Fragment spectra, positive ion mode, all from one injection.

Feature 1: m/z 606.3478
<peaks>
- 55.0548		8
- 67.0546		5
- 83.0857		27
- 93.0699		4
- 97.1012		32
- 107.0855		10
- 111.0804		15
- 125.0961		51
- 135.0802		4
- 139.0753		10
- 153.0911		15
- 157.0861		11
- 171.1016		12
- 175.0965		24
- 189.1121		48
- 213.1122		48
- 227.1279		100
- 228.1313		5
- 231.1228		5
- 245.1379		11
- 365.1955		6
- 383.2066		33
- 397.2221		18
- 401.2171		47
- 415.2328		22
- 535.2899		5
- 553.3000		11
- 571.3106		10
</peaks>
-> Ion formula probably C29H52NO12+. Elutes at 4.7 min.
Peak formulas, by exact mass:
55.0548 = C4H7+
67.0546 = C5H7+
83.0857 = C6H11+
97.1012 = C7H13+
107.0855 = C8H11+
111.0804 = C7H11O+
135.0802 = C9H11O+
139.0753 = C8H11O2+
153.0911 = C9H13O2+
157.0861 = C8H13O3+
171.1016 = C9H15O3+
175.0965 = C8H15O4+
189.1121 = C9H17O4+
213.1122 = C11H17O4+
227.1279 = C12H19O4+
231.1228 = C11H19O5+
245.1379 = C12H21O5+
383.2066 = C20H31O7+
397.2221 = C21H33O7+
401.2171 = C20H33O8+
415.2328 = C21H35O8+ (C8H17NO4 lost)
535.2899 = C29H43O9+ (H9NO3 lost)
553.3000 = C29H45O10+ (2 H2O + NH3 lost)
571.3106 = C29H47O11+ (H2O + NH3 lost)

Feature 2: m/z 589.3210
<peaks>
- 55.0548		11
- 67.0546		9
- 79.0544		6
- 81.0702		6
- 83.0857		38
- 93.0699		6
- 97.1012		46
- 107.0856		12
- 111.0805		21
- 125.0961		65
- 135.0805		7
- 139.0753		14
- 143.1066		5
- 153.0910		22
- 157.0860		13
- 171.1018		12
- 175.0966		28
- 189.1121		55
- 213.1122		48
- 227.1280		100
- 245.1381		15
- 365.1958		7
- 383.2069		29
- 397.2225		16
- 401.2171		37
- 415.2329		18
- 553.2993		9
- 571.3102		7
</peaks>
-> Ion formula probably C29H49O12+. Elutes at 4.7 min.
Peak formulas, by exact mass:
55.0548 = C4H7+
67.0546 = C5H7+
79.0544 = C6H7+
81.0702 = C6H9+
83.0857 = C6H11+
93.0699 = C7H9+
97.1012 = C7H13+
107.0856 = C8H11+
111.0805 = C7H11O+
135.0805 = C9H11O+
139.0753 = C8H11O2+
143.1066 = C8H15O2+
153.0910 = C9H13O2+
157.0860 = C8H13O3+
171.1018 = C9H15O3+
175.0966 = C8H15O4+
189.1121 = C9H17O4+
213.1122 = C11H17O4+
227.1280 = C12H19O4+
245.1381 = C12H21O5+
365.1958 = C20H29O6+
383.2069 = C20H31O7+
397.2225 = C21H33O7+ (C8H16O5 lost)
401.2171 = C20H33O8+ (C9H16O4 lost)
415.2329 = C21H35O8+ (C8H14O4 lost)
553.2993 = C29H45O10+ (2 H2O lost)
571.3102 = C29H47O11+ (H2O lost)

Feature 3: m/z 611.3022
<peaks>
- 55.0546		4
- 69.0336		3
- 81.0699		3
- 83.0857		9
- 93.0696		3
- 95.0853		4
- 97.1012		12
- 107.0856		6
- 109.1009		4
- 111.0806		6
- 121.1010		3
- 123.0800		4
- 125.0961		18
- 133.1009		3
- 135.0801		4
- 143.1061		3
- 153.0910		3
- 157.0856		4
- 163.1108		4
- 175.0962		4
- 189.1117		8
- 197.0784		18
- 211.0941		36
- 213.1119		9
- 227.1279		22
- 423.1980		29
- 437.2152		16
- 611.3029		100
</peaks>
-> Ion formula probably C29H48NaO12+. Elutes at 4.7 min.
Peak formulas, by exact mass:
55.0546 = C4H7+
69.0336 = C4H5O+
81.0699 = C6H9+
83.0857 = C6H11+
93.0696 = C7H9+
95.0853 = C7H11+
97.1012 = C7H13+
107.0856 = C8H11+
109.1009 = C8H13+
111.0806 = C7H11O+
135.0801 = C9H11O+
143.1061 = C8H15O2+
153.0910 = C9H13O2+
157.0856 = C8H13O3+
163.1108 = C11H15O+
175.0962 = C8H15O4+
189.1117 = C9H17O4+
197.0784 = C8H14NaO4+
211.0941 = C9H16NaO4+
213.1119 = C11H17O4+
227.1279 = C12H19O4+
423.1980 = C20H32NaO8+ (C9H16O4 lost)
611.3029 = C29H48NaO12+ (precursor)

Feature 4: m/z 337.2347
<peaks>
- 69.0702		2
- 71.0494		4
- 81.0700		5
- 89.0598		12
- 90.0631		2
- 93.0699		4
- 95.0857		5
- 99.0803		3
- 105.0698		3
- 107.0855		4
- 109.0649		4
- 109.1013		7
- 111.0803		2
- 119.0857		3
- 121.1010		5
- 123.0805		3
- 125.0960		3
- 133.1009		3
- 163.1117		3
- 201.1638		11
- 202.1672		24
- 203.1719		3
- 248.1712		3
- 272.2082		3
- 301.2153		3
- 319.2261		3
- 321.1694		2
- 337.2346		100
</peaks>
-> Precursor loses H2O to 319.2261, 2 H2O to 301.2153. Low-mass fragments fit 119.0857 C9H11+, 109.1013 C8H13+, 107.0855 C8H11+, 105.0698 C8H9+, 95.0857 C7H11+, 93.0699 C7H9+, 89.0598 C4H9O2+, 81.0700 C6H9+, 69.0702 C5H9+. Formula: undetermined. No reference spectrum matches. Elutes at 4.7 min.

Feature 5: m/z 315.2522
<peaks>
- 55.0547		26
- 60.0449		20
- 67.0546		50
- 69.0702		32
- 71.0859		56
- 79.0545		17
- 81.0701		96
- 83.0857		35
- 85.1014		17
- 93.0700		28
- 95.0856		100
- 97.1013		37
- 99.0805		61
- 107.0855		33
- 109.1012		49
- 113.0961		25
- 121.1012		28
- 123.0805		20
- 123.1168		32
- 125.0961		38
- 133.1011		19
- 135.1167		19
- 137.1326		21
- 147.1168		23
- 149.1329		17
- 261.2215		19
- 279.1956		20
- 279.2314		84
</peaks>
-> Ion C18H35O4+, likely [M+H]+ of C18H34O4; structure open. Estimated probability 0.77. Elutes at 4.7 min.
Chance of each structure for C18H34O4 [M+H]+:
10% 18-hydroxy-(9,10)-epoxy-octadecanoate, O=C(O)CCCCCCCC1OC1CCCCCCCCO
90% none of these
Peak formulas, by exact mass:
55.0547 = C4H7+
67.0546 = C5H7+
69.0702 = C5H9+
71.0859 = C5H11+
79.0545 = C6H7+
81.0701 = C6H9+
83.0857 = C6H11+
85.1014 = C6H13+
93.0700 = C7H9+
95.0856 = C7H11+
97.1013 = C7H13+
99.0805 = C6H11O+
107.0855 = C8H11+
109.1012 = C8H13+
113.0961 = C7H13O+
123.1168 = C9H15+ (C9H20O4 lost)
135.1167 = C10H15+ (C8H20O4 lost)
137.1326 = C10H17+ (C8H18O4 lost)
147.1168 = C11H15+ (C7H20O4 lost)
149.1329 = C11H17+ (C7H18O4 lost)
261.2215 = C18H29O+ (3 H2O lost)
279.2314 = C18H31O2+ (2 H2O lost)

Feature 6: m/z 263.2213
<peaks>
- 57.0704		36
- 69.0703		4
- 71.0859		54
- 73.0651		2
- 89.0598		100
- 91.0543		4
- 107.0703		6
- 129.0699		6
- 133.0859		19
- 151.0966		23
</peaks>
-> Likely 2-[2-(2-octoxyethoxy)ethoxy]ethanol, CCCCCCCCOCCOCCOCCO (C14H30O4, [M+H]+). Class: Organooxygen compounds. Estimated probability 0.71. Elutes at 4.7 min.
Chance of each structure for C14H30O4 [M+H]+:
71% 2-[2-(2-octoxyethoxy)ethoxy]ethanol, CCCCCCCCOCCOCCOCCO
4% 2-[2-[2-(2-ethylhexoxy)ethoxy]ethoxy]ethanol, CCCCC(CC)COCCOCCOCCO
25% none of these
Peak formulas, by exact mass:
57.0704 = C4H9+ (piece *CCCC)
71.0859 = C5H11+ (piece *CCCCC)
107.0703 = C4H11O3+ (piece *OCCOCCO)
151.0966 = C6H15O4+ (piece *OCCOCCOCCO)

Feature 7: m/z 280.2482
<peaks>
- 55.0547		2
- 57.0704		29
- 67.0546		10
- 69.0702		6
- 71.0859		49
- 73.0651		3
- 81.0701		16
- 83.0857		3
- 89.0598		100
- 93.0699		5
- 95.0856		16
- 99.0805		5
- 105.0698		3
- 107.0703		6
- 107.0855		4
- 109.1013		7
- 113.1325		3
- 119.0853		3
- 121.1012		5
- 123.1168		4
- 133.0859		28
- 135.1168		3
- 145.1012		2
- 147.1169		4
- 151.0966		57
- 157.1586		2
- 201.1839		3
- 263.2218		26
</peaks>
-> Tentatively 2-[2-(2-octoxyethoxy)ethoxy]ethanol, CCCCCCCCOCCOCCOCCO (C14H30O4, [M+NH4]+). Class: Organooxygen compounds. Estimated probability 0.58. Elutes at 4.7 min.
Chance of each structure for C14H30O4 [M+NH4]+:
58% 2-[2-(2-octoxyethoxy)ethoxy]ethanol, CCCCCCCCOCCOCCOCCO
4% 2-[2-[2-(2-ethylhexoxy)ethoxy]ethoxy]ethanol, CCCCC(CC)COCCOCCOCCO
38% none of these
Peak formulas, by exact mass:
57.0704 = C4H9+
67.0546 = C5H7+
69.0702 = C5H9+
71.0859 = C5H11+
81.0701 = C6H9+ (C8H25NO4 lost)
93.0699 = C7H9+ (C7H25NO4 lost)
95.0856 = C7H11+ (C7H23NO4 lost)
99.0805 = C6H11O+ (C8H23NO3 lost)
107.0703 = C4H11O3+ (C10H23NO lost)
107.0855 = C8H11+ (C6H23NO4 lost)
109.1013 = C8H13+ (C6H21NO4 lost)
123.1168 = C9H15+ (C5H19NO4 lost)
151.0966 = C6H15O4+ (C8H19N lost)
263.2218 = C14H31O4+ (NH3 lost)

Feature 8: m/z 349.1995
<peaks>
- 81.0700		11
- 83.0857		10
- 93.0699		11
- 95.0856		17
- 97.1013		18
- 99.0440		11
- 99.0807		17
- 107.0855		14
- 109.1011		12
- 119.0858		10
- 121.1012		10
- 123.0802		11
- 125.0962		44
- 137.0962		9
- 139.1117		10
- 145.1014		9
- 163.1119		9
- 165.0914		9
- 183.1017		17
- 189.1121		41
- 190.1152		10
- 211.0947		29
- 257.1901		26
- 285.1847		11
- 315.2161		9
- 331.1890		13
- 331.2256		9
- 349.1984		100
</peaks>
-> Precursor loses H2O to 331.1890, CH2O2 + H2O to 285.1847. Low-mass fragments fit 145.1014 C11H13+, 119.0858 C9H11+, 109.1011 C8H13+, 107.0855 C8H11+, 97.1013 C7H13+, 95.0856 C7H11+, 93.0699 C7H9+, 83.0857 C6H11+, 81.0700 C6H9+. Formula: undetermined. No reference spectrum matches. Elutes at 4.7 min.

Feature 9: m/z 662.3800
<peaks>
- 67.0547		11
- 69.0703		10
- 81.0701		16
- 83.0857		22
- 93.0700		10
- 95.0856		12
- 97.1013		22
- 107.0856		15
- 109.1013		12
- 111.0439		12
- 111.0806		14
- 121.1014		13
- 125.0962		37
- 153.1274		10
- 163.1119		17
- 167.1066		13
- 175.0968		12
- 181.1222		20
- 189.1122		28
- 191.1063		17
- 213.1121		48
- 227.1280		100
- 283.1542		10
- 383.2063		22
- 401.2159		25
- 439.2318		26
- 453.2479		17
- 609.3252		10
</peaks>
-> Ion formula probably C32H56NO13+. Estimated probability 0.78. Elutes at 4.7 min.
Peak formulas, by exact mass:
67.0547 = C5H7+
69.0703 = C5H9+
81.0701 = C6H9+
83.0857 = C6H11+
93.0700 = C7H9+
95.0856 = C7H11+
97.1013 = C7H13+
107.0856 = C8H11+
109.1013 = C8H13+
111.0439 = C6H7O2+
111.0806 = C7H11O+
153.1274 = C10H17O+
163.1119 = C11H15O+
167.1066 = C10H15O2+
175.0968 = C8H15O4+
181.1222 = C11H17O2+
189.1122 = C9H17O4+
191.1063 = C12H15O2+
213.1121 = C11H17O4+
227.1280 = C12H19O4+
283.1542 = C15H23O5+
383.2063 = C20H31O7+
401.2159 = C20H33O8+
439.2318 = C23H35O8+
453.2479 = C24H37O8+
609.3252 = C32H49O11+ (2 H2O + NH3 lost)

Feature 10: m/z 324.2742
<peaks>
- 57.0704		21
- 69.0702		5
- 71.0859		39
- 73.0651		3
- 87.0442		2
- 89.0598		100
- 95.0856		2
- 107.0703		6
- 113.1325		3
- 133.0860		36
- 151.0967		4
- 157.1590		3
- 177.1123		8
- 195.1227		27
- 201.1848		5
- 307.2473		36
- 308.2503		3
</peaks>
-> Tentatively CCCCCCCCOCCOCCOCCOCCO (C16H34O5, [M+NH4]+). Class: Organooxygen compounds. Estimated probability 0.65. Elutes at 4.8 min.
Chance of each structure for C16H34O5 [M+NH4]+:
65% CCCCCCCCOCCOCCOCCOCCO
35% none of these
Peak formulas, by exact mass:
57.0704 = C4H9+
69.0702 = C5H9+
71.0859 = C5H11+
89.0598 = C4H9O2+
107.0703 = C4H11O3+
151.0967 = C6H15O4+ (C10H23NO lost)
177.1123 = C8H17O4+ (C8H21NO lost)
195.1227 = C8H19O5+ (C8H19N lost)
307.2473 = C16H35O5+ (NH3 lost)

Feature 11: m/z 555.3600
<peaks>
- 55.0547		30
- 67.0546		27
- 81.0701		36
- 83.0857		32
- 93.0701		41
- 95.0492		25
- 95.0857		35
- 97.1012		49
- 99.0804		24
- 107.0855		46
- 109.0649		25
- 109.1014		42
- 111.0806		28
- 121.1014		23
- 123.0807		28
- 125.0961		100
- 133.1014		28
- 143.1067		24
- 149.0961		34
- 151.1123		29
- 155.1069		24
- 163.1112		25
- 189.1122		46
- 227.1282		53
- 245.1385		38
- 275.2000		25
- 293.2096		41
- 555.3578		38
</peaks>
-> Low-mass fragments fit 151.1123 C10H15O+, 109.1014 C8H13+, 107.0855 C8H11+, 97.1012 C7H13+, 95.0857 C7H11+, 93.0701 C7H9+, 83.0857 C6H11+, 81.0701 C6H9+, 67.0546 C5H7+, 55.0547 C4H7+. Formula: undetermined. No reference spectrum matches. Elutes at 4.8 min.

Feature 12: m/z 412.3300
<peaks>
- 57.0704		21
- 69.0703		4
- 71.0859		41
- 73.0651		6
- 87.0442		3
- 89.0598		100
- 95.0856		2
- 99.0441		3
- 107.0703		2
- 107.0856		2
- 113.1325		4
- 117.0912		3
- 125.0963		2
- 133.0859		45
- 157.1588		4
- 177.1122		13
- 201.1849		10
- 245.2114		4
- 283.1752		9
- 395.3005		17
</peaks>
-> Low-mass fragments fit 89.0598 C4H9O2+, 71.0859 C5H11+, 57.0704 C4H9+. Formula: undetermined. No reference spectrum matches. Elutes at 4.8 min.

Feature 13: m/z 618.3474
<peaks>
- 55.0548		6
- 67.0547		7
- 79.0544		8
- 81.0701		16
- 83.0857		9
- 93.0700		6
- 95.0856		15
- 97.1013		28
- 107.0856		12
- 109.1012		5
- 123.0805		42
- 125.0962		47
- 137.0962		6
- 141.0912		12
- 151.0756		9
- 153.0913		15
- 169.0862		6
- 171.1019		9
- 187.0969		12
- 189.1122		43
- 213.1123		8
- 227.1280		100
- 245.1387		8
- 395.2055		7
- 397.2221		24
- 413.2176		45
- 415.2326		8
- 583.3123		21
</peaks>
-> Ion formula probably C30H52NO12+. This ion alone may not settle the call. Estimated probability 0.75. Elutes at 4.8 min.
Peak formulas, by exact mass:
55.0548 = C4H7+
67.0547 = C5H7+
79.0544 = C6H7+
81.0701 = C6H9+
83.0857 = C6H11+
93.0700 = C7H9+
95.0856 = C7H11+
97.1013 = C7H13+
107.0856 = C8H11+
109.1012 = C8H13+
137.0962 = C9H13O+
141.0912 = C8H13O2+
151.0756 = C9H11O2+
153.0913 = C9H13O2+
169.0862 = C9H13O3+
171.1019 = C9H15O3+
187.0969 = C9H15O4+
189.1122 = C9H17O4+
213.1123 = C11H17O4+
227.1280 = C12H19O4+
245.1387 = C12H21O5+
395.2055 = C21H31O7+
397.2221 = C21H33O7+
413.2176 = C21H33O8+
415.2326 = C21H35O8+
583.3123 = C30H47O11+ (H2O + NH3 lost)

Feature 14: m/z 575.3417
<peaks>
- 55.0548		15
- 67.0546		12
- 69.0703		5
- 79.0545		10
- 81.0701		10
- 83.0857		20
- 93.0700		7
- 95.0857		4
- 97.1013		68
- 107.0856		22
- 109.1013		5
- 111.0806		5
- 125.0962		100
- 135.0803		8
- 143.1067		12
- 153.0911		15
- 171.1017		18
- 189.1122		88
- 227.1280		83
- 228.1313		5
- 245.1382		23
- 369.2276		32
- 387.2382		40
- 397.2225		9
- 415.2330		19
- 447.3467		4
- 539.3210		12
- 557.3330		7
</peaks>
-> Ion formula probably C29H51O11+. Elutes at 4.8 min.
Peak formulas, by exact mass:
55.0548 = C4H7+
67.0546 = C5H7+
69.0703 = C5H9+
79.0545 = C6H7+
81.0701 = C6H9+
83.0857 = C6H11+
93.0700 = C7H9+
95.0857 = C7H11+
97.1013 = C7H13+
107.0856 = C8H11+
109.1013 = C8H13+
111.0806 = C7H11O+
135.0803 = C9H11O+
143.1067 = C8H15O2+
153.0911 = C9H13O2+
171.1017 = C9H15O3+
189.1122 = C9H17O4+
227.1280 = C12H19O4+
245.1382 = C12H21O5+
369.2276 = C20H33O6+
387.2382 = C20H35O7+ (C9H16O4 lost)
397.2225 = C21H33O7+ (C8H18O4 lost)
415.2330 = C21H35O8+ (C8H16O3 lost)
539.3210 = C29H47O9+ (2 H2O lost)
557.3330 = C29H49O10+ (H2O lost)

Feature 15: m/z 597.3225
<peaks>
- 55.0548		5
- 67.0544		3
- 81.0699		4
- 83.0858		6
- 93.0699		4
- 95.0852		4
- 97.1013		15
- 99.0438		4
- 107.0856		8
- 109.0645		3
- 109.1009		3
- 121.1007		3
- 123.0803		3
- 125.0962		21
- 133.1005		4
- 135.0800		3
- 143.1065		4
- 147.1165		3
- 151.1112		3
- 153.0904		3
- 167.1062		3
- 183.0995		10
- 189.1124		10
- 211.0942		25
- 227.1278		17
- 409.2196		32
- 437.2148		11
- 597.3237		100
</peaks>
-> Ion formula probably C29H50NaO11+. Elutes at 4.8 min.
Peak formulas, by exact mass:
55.0548 = C4H7+
67.0544 = C5H7+
81.0699 = C6H9+
83.0858 = C6H11+
93.0699 = C7H9+
95.0852 = C7H11+
97.1013 = C7H13+
99.0438 = C5H7O2+
107.0856 = C8H11+
109.0645 = C7H9O+
109.1009 = C8H13+
135.0800 = C9H11O+
143.1065 = C8H15O2+
147.1165 = C11H15+
151.1112 = C10H15O+
153.0904 = C9H13O2+
167.1062 = C10H15O2+
183.0995 = C8H16NaO3+
189.1124 = C9H17O4+
211.0942 = C9H16NaO4+
227.1278 = C12H19O4+
409.2196 = C20H34NaO7+ (C9H16O4 lost)
437.2148 = C21H34NaO8+ (C8H16O3 lost)
597.3237 = C29H50NaO11+ (precursor)

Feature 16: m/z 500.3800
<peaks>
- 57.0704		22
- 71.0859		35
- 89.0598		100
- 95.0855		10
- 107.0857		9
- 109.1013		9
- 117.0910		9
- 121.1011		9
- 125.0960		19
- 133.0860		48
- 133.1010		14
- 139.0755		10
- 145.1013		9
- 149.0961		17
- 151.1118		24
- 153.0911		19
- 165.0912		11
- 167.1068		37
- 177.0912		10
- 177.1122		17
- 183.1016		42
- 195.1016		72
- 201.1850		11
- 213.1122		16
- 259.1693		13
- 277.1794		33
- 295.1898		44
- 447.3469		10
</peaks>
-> Ion C24H54NO9+, likely [M+NH4]+ of C24H50O9; structure open. Estimated probability 0.71. Elutes at 4.8 min.
Chance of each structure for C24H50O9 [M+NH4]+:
36% CCCCCCCCOCCOCCOCCOCCOCCOCCOCCOCCO
64% none of these
Peak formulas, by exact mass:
57.0704 = C4H9+
71.0859 = C5H11+
89.0598 = C4H9O2+
95.0855 = C7H11+
107.0857 = C8H11+
109.1013 = C8H13+
117.0910 = C6H13O2+
139.0755 = C8H11O2+
145.1013 = C11H13+
149.0961 = C10H13O+
151.1118 = C10H15O+
153.0911 = C9H13O2+
165.0912 = C10H13O2+
167.1068 = C10H15O2+
177.0912 = C11H13O2+
177.1122 = C8H17O4+
183.1016 = C10H15O3+
195.1016 = C11H15O3+
201.1850 = C12H25O2+
213.1122 = C11H17O4+
259.1693 = C17H23O2+

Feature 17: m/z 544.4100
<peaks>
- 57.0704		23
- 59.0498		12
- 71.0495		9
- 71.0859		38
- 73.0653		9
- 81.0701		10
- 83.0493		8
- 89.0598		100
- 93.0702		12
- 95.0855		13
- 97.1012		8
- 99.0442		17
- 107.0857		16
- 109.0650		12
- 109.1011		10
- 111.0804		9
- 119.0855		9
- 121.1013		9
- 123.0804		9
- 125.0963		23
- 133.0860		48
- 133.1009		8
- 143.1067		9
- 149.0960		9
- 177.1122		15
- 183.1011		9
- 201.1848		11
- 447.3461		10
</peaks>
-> Low-mass fragments fit 119.0855 C9H11+, 109.1011 C8H13+, 107.0857 C8H11+, 97.1012 C7H13+, 95.0855 C7H11+, 93.0702 C7H9+, 89.0598 C4H9O2+, 81.0701 C6H9+, 73.0653 C4H9O+, 71.0859 C5H11+, 59.0498 C3H7O+, 57.0704 C4H9+. Formula: undetermined. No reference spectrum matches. Elutes at 4.8 min.

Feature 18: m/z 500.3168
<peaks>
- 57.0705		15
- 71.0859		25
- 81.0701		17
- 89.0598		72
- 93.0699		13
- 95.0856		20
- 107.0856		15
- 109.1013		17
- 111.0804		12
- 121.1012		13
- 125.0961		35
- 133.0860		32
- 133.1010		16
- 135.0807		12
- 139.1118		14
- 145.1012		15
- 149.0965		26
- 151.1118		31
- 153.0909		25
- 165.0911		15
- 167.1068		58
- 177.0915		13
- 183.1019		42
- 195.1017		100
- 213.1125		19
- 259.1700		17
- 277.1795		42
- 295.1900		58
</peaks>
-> Low-mass fragments fit 145.1012 C11H13+, 109.1013 C8H13+, 107.0856 C8H11+, 95.0856 C7H11+, 93.0699 C7H9+, 89.0598 C4H9O2+, 81.0701 C6H9+, 71.0859 C5H11+, 57.0705 C4H9+. Formula: undetermined. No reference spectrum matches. Elutes at 4.8 min.

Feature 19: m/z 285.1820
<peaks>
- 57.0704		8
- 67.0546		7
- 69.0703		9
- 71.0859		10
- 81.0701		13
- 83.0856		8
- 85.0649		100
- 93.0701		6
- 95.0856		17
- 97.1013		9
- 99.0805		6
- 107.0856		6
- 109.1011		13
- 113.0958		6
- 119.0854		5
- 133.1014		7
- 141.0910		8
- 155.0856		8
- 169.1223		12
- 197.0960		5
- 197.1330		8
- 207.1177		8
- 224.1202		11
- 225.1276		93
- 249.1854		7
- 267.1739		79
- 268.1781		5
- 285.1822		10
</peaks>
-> Ion formula probably C19H25O2+. Estimated probability 0.79. Elutes at 4.8 min.
Peak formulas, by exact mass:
57.0704 = C4H9+
67.0546 = C5H7+
69.0703 = C5H9+
71.0859 = C5H11+
81.0701 = C6H9+
83.0856 = C6H11+
85.0649 = C5H9O+
93.0701 = C7H9+ (C12H16O2 lost)
95.0856 = C7H11+ (C12H14O2 lost)
97.1013 = C7H13+ (C12H12O2 lost)
99.0805 = C6H11O+ (C13H14O lost)
107.0856 = C8H11+ (C11H14O2 lost)
109.1011 = C8H13+ (C11H12O2 lost)
113.0958 = C7H13O+ (C12H12O lost)
119.0854 = C9H11+ (C10H14O2 lost)
141.0910 = C8H13O2+ (C11H12 lost)
155.0856 = C12H11+ (C7H14O2 lost)
169.1223 = C10H17O2+ (C9H8 lost)
197.0960 = C14H13O+ (C5H12O lost)
197.1330 = C15H17+ (C4H8O2 lost)
207.1177 = C16H15+ (C3H10O2 lost)
224.1202 = C16H16O+•
225.1276 = C16H17O+ (C3H8O lost)
267.1739 = C19H23O+ (H2O lost)
285.1822 = C19H25O2+ (precursor)

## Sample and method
Organism or sample type: Homo sapiens
Instrument: Q Exactive
Study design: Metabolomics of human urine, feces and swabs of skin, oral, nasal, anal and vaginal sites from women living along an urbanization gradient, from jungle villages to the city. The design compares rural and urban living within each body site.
This injection: extract: ethanol-water (9:1); clinical group: healthy; method: C18 positive ESI, Q Exactive; material: vagina
Dataset: Amerindians UrbanizationGradient
Keywords: feces, urine, skin, urban
